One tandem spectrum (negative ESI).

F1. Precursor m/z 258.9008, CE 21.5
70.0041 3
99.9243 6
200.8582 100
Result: Reads as inorganic or metal-containing ion. Retention time: 230 s.

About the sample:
Organism or sample type: Solanum lycopersicum
MS platform: Thermo Q Exactive Plus Orbitrap
Study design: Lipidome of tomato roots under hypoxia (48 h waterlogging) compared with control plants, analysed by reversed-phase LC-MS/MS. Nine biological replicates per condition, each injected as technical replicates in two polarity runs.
Sample metadata: extract: isopropanol/chloroform/methanol lipid extraction; method: C30 reversed phase, negative mode; strain: Moneymaker; material: roots; treatment: hypoxia (48 h waterlogging)
Data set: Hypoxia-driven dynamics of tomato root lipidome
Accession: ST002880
